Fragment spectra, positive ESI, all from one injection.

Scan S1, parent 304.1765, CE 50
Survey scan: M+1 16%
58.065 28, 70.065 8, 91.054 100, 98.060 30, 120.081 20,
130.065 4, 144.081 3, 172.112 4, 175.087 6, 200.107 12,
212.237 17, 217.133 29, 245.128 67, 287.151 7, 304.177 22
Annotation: [M+H]+ of C15H21N5O2; probably N=C(N)NCCCC1NC(=O)C(Cc2ccccc2)NC1=O or a near isomer. Class: Carboxylic acids and derivatives. RT 243 s.
Annotated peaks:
  58.065 C3H8N+
  70.065 C4H8N+
  91.054 C7H7+
  98.060 C5H8NO+
  120.081 C8H10N+ (loss of C7H12N4O2)
  130.065 C9H8N+ (loss of C6H14N4O2)
  175.087 C10H11N2O+ (loss of C5H11N3O)
  200.107 C13H14NO+ (loss of C2H8N4O)
  217.133 C13H17N2O+ (loss of C2H5N3O)
  245.128 C14H17N2O2+ (loss of CH5N3)
  287.151 C15H19N4O2+ (loss of NH3)
  304.177 C15H22N5O2+ (precursor)
Structure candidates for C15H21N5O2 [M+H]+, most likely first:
  N=C(N)NCCCC1NC(=O)C(Cc2ccccc2)NC1=O, p=0.77
  other, p=0.23

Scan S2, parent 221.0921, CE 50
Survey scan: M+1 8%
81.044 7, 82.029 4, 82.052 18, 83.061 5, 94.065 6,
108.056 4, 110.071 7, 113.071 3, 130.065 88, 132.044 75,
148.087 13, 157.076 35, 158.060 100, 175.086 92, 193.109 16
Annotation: Tentatively Oxindolylalanine, NC(CC1C(=O)Nc2ccccc21)C(=O)O (C11H12N2O3, [M+H]+). RT 243 s.
Annotated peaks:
  81.044 C4H5N2+ (loss of C7H8O3)
  83.061 C4H7N2+ (loss of C7H6O3)
  94.065 C6H8N+ (loss of C5H5NO3)
  130.065 C9H8N+ (loss of C2H5NO3)
  132.044 C8H6NO+ (loss of C3H7NO2)
  157.076 C10H9N2+ (loss of CH2O2 + H2O)
  158.060 C10H8NO+ (loss of CH5NO2)
  175.086 C10H11N2O+ (loss of CH2O2)
Structure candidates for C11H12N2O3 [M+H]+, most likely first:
  Oxindolylalanine, NC(CC1C(=O)Nc2ccccc21)C(=O)O, p=0.58
  O=C(O)C1CC2c3ccccc3NOC2N1, p=0.06
  O=C(O)C1CC2(O)c3ccccc3NC2N1, p=0.05
  other, p=0.31

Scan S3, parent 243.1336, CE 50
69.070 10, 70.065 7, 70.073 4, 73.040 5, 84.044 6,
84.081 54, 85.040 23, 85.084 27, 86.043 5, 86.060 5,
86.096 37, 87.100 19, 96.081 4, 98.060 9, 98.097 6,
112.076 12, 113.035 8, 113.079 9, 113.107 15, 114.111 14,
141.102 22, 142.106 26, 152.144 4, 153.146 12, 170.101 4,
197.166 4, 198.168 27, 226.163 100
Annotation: Ion C11H19N2O4+, likely [M+H]+ of C11H18N2O4; structure open. The spectrum may be mixed. RT 243 s.

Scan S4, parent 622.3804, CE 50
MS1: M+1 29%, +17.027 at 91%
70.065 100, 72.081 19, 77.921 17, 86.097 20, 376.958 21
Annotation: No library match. Ranked ion formulas (unconfirmed): C30H56NO12+ (52% of fragment height). By mass alone: 72.081 C4H10N+, 70.065 C4H8N+. RT 243 s.

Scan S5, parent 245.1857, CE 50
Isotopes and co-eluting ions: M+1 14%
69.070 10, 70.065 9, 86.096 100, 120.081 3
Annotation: Tentatively H-Leu-Ile-OH, CCC(C)C(NC(=O)C(N)CC(C)C)C(=O)O or a related isomer (C12H24N2O3, [M+H]+). Class: Carboxylic acids and derivatives. RT 244 s.
Annotated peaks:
  69.070 C5H9+ (loss of C7H16N2O3)
  70.065 C4H8N+ (loss of C8H17NO3)
  86.096 C5H12N+ (loss of C7H13NO3)

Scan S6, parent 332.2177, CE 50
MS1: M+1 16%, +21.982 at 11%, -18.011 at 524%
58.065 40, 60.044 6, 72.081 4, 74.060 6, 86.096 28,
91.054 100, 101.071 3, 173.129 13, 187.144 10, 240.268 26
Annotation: Ion C15H30N3O5+, likely [M+H]+ of C15H29N3O5; structure open. Class: Carboxylic acids and derivatives. This scan alone may not settle the call. RT 244 s.
Annotated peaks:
  58.065 C3H8N+
  60.044 C2H6NO+
  74.060 C3H8NO+
  86.096 C5H12N+
  91.054 C7H7+
  173.129 C8H17N2O2+ (loss of C7H13NO3)
  187.144 C9H19N2O2+ (loss of C6H11NO3)

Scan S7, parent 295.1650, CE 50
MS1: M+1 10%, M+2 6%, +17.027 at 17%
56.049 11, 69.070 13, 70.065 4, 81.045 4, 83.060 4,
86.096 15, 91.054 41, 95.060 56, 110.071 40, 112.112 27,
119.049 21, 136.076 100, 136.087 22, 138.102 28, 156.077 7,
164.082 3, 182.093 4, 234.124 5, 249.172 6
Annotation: Tentatively H-Tyr-Ile-OH, CCC(C)C(NC(=O)C(N)Cc1ccc(O)cc1)C(=O)O or a related isomer (C15H22N2O4, [M+H]+). Class: Carboxylic acids and derivatives. RT 244 s.
Annotated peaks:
  56.049 C3H6N+
  69.070 C5H9+
  70.065 C4H8N+
  81.045 C4H5N2+
  86.096 C5H12N+
  91.054 C7H7+
  95.060 C5H7N2+
  112.112 C7H14N+ (loss of C8H9NO4)
  119.049 C8H7O+ (loss of C7H16N2O3)
  136.076 C8H10NO+ (loss of C7H13NO3)
  136.087 C9H12O+•
Structure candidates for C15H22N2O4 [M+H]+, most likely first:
  H-Tyr-Ile-OH, CCC(C)C(NC(=O)C(N)Cc1ccc(O)cc1)C(=O)O, p=0.25
  H-Tyr-Leu-OH, CC(C)CC(NC(=O)C(N)Cc1ccc(O)cc1)C(=O)O, p=0.07
  other, p=0.68

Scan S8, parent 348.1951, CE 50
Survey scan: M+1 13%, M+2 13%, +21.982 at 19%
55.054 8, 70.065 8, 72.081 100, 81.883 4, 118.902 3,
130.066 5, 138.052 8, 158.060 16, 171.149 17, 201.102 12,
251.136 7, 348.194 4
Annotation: Best ion formula, uncertain: C15H30N3O4S+. RT 244 s.
Annotated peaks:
  55.054 C4H7+
  70.065 C4H8N+
  72.081 C4H10N+
  130.066 C9H8N+
  158.060 C10H8NO+ (loss of C5H22N2O3S)
  171.149 C9H19N2O+ (loss of C6H11NO3S)
  201.102 C12H13N2O+ (loss of C3H17NO3S)
  348.194 C15H30N3O4S+ (precursor)
Structure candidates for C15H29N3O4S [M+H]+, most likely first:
  Val-Val-Met, CSCCC(NC(=O)C(NC(=O)C(N)C(C)C)C(C)C)C(=O)O, p=0.49
  other, p=0.51

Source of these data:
Organism or sample type: Escherichia coli
Acquired on: Thermo Orbitrap Exploris 240
Material: culture supernatant
Strain: clinical isolate
Time: 4 h
Dose: 4x MIC
Study: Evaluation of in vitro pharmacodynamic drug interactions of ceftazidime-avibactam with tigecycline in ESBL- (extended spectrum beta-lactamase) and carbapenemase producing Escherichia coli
